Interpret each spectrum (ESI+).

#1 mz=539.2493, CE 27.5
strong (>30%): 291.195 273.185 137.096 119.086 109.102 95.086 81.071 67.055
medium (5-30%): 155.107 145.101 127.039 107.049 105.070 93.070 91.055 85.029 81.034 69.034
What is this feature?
Tentative composition C27H39O11+.
Peak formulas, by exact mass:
  67.055 C5H7+
  69.034 C4H5O+
  81.034 C5H5O+
  81.071 C6H9+
  85.029 C4H5O2+
  91.055 C7H7+
  93.070 C7H9+
  95.086 C7H11+
  105.070 C8H9+
  107.049 C7H7O+
  109.102 C8H13+
  119.086 C9H11+
  127.039 C6H7O3+
  137.096 C9H13O+
  145.101 C11H13+
  155.107 C9H15O2+
  273.185 C18H25O2+
  291.195 C18H27O3+

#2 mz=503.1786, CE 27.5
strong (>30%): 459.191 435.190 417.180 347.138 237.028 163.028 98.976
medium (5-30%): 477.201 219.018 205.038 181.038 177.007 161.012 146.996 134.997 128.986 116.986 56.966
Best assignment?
Reads as metal adduct ion.

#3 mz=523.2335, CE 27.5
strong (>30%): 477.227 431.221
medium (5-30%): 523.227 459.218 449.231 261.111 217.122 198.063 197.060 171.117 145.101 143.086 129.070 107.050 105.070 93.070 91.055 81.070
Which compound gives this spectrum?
Tentative composition C30H35O8+.
Peak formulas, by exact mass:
  81.070 C6H9+
  91.055 C7H7+
  93.070 C7H9+
  105.070 C8H9+
  107.050 C7H7O+
  129.070 C10H9+
  143.086 C11H11+
  145.101 C11H13+
  171.117 C13H15+
  197.060 C13H9O2+
  431.221 C28H31O4+ (C2H4O4 lost)
  459.218 C29H31O5+ (CH2O2 + H2O lost)
  477.227 C29H33O6+ (CH2O2 lost)

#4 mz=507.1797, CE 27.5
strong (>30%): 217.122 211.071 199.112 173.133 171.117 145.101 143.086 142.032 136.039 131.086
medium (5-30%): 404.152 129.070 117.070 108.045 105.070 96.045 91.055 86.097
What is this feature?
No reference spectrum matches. Formula candidates: C24H31N2O8S+, score 0.56. If C24H31N2O8S+: fragment formulas: 217.122 C14H17O2+, 211.071 C9H11N2O4+, 199.112 C14H15O+, 173.133 C13H17+, 171.117 C13H15+, 145.101 C11H13+, 143.086 C11H11+, 142.032 C6H8NOS+, 136.039 C7H6NO2+, 131.086 C10H11+, 129.070 C10H9+, 117.070 C9H9+, 108.045 C6H6NO+, 105.070 C8H9+, 96.045 C5H6NO+, 91.055 C7H7+, 86.097 C5H12N+.

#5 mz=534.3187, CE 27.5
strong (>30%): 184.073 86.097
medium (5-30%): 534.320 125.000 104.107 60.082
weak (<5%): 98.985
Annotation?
Likely the lipid PC 18:2 (C26H48NO8P, [M+H]+).
Peak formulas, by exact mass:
  60.082 C3H10N+
  86.097 C5H12N+
  104.107 C5H14NO+
  125.000 C2H6O4P+
  184.073 C5H15NO4P+
  534.320 C26H49NO8P+ precursor

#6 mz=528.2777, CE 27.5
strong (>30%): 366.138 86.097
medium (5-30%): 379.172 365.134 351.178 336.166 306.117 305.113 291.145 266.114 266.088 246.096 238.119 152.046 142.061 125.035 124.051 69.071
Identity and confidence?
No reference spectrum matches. No confident formula. Small ions: 152.046 C6H6N3O2+, 142.061 C5H8N3O2+, 125.035 C5H5N2O2+, 124.051 C5H6N3O+, 86.097 C5H12N+. Commonly read as 86.097 (leucine or isoleucine immonium), though other structures fit.

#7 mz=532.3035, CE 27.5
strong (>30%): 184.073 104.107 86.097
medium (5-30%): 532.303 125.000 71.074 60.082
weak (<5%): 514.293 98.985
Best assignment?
Tentatively the lipid PC 18:3 (C26H46NO8P, [M+H]+).
Peak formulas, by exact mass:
  60.082 C3H10N+
  86.097 C5H12N+
  104.107 C5H14NO+
  125.000 C2H6O4P+
  184.073 C5H15NO4P+
  514.293 C26H45NO7P+ (H2O lost)
  532.303 C26H47NO8P+ precursor

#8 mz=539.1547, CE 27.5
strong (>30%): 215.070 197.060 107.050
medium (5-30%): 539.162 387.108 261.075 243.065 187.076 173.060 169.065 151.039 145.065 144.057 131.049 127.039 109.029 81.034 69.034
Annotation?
Tentative composition C28H27O11+.
Peak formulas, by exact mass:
  69.034 C4H5O+
  81.034 C5H5O+
  107.050 C7H7O+
  109.029 C6H5O2+
  127.039 C6H7O3+
  131.049 C9H7O+
  144.057 C10H8O+•
  145.065 C10H9O+
  151.039 C8H7O3+
  169.065 C12H9O+
  173.060 C11H9O2+
  187.076 C12H11O2+
  197.060 C13H9O2+
  215.070 C13H11O3+
  243.065 C14H11O4+
  387.108 C20H19O8+
  539.162 C28H27O11+ precursor

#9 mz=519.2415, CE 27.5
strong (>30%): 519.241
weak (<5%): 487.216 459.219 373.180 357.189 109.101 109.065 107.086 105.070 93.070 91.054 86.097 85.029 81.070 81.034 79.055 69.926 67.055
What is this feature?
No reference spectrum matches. No confident formula. Neutral losses: CH4O to 487.216, C6H10O5 to 357.189. Small ions: 109.101 C8H13+, 109.065 C7H9O+, 107.086 C8H11+, 105.070 C8H9+, 93.070 C7H9+, 91.054 C7H7+, 86.097 C5H12N+, 85.029 C4H5O2+, 81.070 C6H9+, 79.055 C6H7+. Commonly read as 91.054 (benzyl or tropylium), 86.097 (leucine or isoleucine immonium), though other structures fit.

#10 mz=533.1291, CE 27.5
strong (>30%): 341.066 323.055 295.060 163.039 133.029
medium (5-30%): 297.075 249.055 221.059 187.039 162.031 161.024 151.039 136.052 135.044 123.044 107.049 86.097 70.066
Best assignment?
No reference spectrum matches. No confident formula. Small ions: 123.044 C7H7O2+, 107.049 C7H7O+, 86.097 C5H12N+.

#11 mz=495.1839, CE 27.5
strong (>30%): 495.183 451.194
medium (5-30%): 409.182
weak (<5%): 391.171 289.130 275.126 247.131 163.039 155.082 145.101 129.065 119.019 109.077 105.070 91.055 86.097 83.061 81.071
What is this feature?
Tentative composition C22H32NaO11+.
Peak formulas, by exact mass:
  105.070 C8H9+
  145.101 C11H13+
  163.039 C9H7O3+
  247.131 C13H20NaO3+
  275.126 C14H20NaO4+
  289.130 C13H21O7+
  451.194 C21H32NaO9+ (CO2 lost)
  495.183 C22H32NaO11+ precursor

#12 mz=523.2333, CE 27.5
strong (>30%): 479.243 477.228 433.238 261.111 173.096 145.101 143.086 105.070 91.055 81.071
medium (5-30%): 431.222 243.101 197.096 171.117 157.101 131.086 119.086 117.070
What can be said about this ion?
Tentative composition C30H35O8+.
Peak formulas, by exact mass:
  81.071 C6H9+
  91.055 C7H7+
  105.070 C8H9+
  117.070 C9H9+
  119.086 C9H11+
  131.086 C10H11+
  143.086 C11H11+
  145.101 C11H13+
  157.101 C12H13+
  171.117 C13H15+
  173.096 C12H13O+
  197.096 C14H13O+
  431.222 C28H31O4+ (C2H4O4 lost)
  433.238 C28H33O4+ (C2H2O4 lost)
  477.228 C29H33O6+ (CH2O2 lost)
  479.243 C29H35O6+ (CO2 lost)

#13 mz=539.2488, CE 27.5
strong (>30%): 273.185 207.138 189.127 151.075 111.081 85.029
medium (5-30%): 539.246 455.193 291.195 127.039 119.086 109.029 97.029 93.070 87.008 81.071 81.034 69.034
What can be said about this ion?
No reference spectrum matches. Formula candidates: C27H39O11+, score 0.79. The first would be C27H38O11 as [M+H]+. If C27H39O11+: fragment formulas: 455.193 C22H31O10+, 291.195 C18H27O3+, 273.185 C18H25O2+, 207.138 C13H19O2+, 189.127 C13H17O+, 151.075 C9H11O2+, 127.039 C6H7O3+, 119.086 C9H11+, 111.081 C7H11O+, 109.029 C6H5O2+, 97.029 C5H5O2+, 93.070 C7H9+, 87.008 C3H3O3+, 85.029 C4H5O2+, 81.071 C6H9+, 81.034 C5H5O+, 69.034 C4H5O+.

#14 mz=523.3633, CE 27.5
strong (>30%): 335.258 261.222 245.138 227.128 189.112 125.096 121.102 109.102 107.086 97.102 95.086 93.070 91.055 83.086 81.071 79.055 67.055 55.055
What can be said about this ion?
Tentative composition C30H51O7+.
Peak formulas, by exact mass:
  55.055 C4H7+
  67.055 C5H7+
  79.055 C6H7+
  81.071 C6H9+
  83.086 C6H11+
  91.055 C7H7+
  93.070 C7H9+
  95.086 C7H11+
  97.102 C7H13+
  107.086 C8H11+
  109.102 C8H13+
  121.102 C9H13+
  125.096 C8H13O+
  189.112 C9H17O4+
  227.128 C12H19O4+
  245.138 C12H21O5+
  261.222 C18H29O+
  335.258 C21H35O3+

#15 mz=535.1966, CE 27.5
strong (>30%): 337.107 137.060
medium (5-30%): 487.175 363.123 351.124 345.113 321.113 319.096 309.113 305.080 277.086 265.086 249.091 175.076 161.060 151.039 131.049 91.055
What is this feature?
Tentatively COc1cc(C2Oc3c(OC)cc(C4Oc5c(OC)cc(C=CC=O)cc5C4CO)cc3C2CO)ccc1O or a related isomer (C30H30O9, [M+H]+).
Ranked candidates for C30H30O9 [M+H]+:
  37% COc1cc(C2Oc3c(OC)cc(C4Oc5c(OC)cc(C=CC=O)cc5C4CO)cc3C2CO)ccc1O
  63% something else
Peak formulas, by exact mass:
  91.055 C7H7+
  131.049 C9H7O+
  137.060 C8H9O2+
  151.039 C8H7O3+
  161.060 C10H9O2+
  175.076 C11H11O2+
  249.091 C17H13O2+
  265.086 C17H13O3+
  277.086 C18H13O3+
  309.113 C19H17O4+
  321.113 C20H17O4+
  337.107 C20H17O5+
  345.113 C22H17O4+
  351.124 C21H19O5+
  363.123 C22H19O5+
  487.175 C29H27O7+ (CH4O2 lost)

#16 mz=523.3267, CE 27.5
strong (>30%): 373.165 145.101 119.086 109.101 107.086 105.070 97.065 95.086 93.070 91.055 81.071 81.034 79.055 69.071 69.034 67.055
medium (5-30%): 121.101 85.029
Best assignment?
Ion formula C29H47O8+; adduct and structure open. Class: Prenol lipids.
Peak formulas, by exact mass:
  67.055 C5H7+
  69.034 C4H5O+
  69.071 C5H9+
  79.055 C6H7+
  81.034 C5H5O+
  81.071 C6H9+
  85.029 C4H5O2+
  91.055 C7H7+
  93.070 C7H9+
  95.086 C7H11+
  97.065 C6H9O+
  105.070 C8H9+
  107.086 C8H11+
  109.101 C8H13+
  119.086 C9H11+
  121.101 C9H13+
  145.101 C11H13+

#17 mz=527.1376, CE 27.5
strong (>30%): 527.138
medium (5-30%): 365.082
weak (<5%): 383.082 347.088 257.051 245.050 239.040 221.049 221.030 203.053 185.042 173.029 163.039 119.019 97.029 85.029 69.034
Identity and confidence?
Ion formula C21H28NaO14+; adduct and structure open.

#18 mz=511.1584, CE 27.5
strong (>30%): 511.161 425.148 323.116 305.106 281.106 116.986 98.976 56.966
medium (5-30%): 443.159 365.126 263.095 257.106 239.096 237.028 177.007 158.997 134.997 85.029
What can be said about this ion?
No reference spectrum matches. No confident formula. Small ions: 85.029 C4H5O2+.

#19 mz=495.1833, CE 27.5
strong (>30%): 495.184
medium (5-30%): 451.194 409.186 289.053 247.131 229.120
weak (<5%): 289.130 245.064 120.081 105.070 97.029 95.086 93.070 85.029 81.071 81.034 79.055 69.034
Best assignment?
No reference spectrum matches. No confident formula. Neutral losses: CO2 to 451.194. Small ions: 120.081 C8H10N+, 97.029 C5H5O2+, 95.086 C7H11+, 93.070 C7H9+, 85.029 C4H5O2+, 81.071 C6H9+, 81.034 C5H5O+.

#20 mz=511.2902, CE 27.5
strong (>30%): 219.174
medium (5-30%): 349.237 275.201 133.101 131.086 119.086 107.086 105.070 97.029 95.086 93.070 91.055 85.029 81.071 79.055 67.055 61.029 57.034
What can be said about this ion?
Tentative composition C27H43O9+.
Peak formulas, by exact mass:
  57.034 C3H5O+
  61.029 C2H5O2+
  67.055 C5H7+
  79.055 C6H7+
  81.071 C6H9+
  85.029 C4H5O2+
  91.055 C7H7+
  93.070 C7H9+
  95.086 C7H11+
  97.029 C5H5O2+
  105.070 C8H9+
  107.086 C8H11+
  119.086 C9H11+
  131.086 C10H11+
  133.101 C10H13+
  219.174 C15H23O+
  275.201 C18H27O2+
  349.237 C21H33O4+

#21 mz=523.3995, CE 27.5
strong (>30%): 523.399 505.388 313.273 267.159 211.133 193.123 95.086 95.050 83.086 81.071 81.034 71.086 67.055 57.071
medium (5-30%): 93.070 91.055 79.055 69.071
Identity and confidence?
Ion C31H55O6+, likely [M+H]+ of C31H54O6; structure open.
Peak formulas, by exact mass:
  57.071 C4H9+
  67.055 C5H7+
  69.071 C5H9+
  71.086 C5H11+
  79.055 C6H7+
  81.034 C5H5O+
  81.071 C6H9+
  83.086 C6H11+
  91.055 C7H7+
  93.070 C7H9+
  95.050 C6H7O+
  95.086 C7H11+
  193.123 C12H17O2+
  211.133 C12H19O3+
  267.159 C15H23O4+
  523.399 C31H55O6+ precursor

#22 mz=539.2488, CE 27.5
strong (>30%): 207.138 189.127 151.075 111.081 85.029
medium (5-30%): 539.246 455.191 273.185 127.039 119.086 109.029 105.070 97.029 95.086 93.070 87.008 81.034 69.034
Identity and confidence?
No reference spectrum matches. No confident formula. Small ions: 127.039 C6H7O3+, 119.086 C9H11+, 111.081 C7H11O+, 109.029 C6H5O2+, 105.070 C8H9+, 97.029 C5H5O2+, 95.086 C7H11+, 93.070 C7H9+, 87.008 C3H3O3+, 85.029 C4H5O2+, 81.034 C5H5O+.

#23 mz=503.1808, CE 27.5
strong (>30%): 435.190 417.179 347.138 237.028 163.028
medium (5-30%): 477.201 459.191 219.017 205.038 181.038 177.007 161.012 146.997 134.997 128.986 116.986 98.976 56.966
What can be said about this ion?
Reads as metal adduct ion.

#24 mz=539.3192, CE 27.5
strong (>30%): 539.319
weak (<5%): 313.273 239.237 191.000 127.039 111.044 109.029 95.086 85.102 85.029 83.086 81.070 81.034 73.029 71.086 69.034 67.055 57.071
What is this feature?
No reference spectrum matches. No confident formula. Small ions: 127.039 C6H7O3+, 111.044 C6H7O2+, 109.029 C6H5O2+, 95.086 C7H11+, 85.102 C6H13+, 83.086 C6H11+, 81.070 C6H9+.

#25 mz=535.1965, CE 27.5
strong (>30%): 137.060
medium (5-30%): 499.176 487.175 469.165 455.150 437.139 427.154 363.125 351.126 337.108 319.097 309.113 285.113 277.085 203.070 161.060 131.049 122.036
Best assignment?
Tentatively COc1cc(C2Oc3c(OC)cc(C4Oc5c(OC)cc(C=CC=O)cc5C4CO)cc3C2CO)ccc1O or a related isomer (C30H30O9, [M+H]+).
Ranked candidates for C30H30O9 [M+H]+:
  43% COc1cc(C2Oc3c(OC)cc(C4Oc5c(OC)cc(C=CC=O)cc5C4CO)cc3C2CO)ccc1O
  57% something else
Peak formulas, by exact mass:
  122.036 C7H6O2+•
  131.049 C9H7O+
  137.060 C8H9O2+
  161.060 C10H9O2+
  203.070 C12H11O3+
  285.113 C17H17O4+
  309.113 C19H17O4+
  319.097 C20H15O4+
  337.108 C20H17O5+
  427.154 C27H23O5+
  437.139 C28H21O5+ (C2H10O4 lost)
  455.150 C28H23O6+ (C2H8O3 lost)
  469.165 C29H25O6+ (CH6O3 lost)
  487.175 C29H27O7+ (CH4O2 lost)
  499.176 C30H27O7+ (2 H2O lost)

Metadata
Source given for the study: Taraxacum mongolicum
Acquired on: Q Exactive
Title: Reference metabolome of Taraxacum mongolicum, several tissues, redundant spectra removed
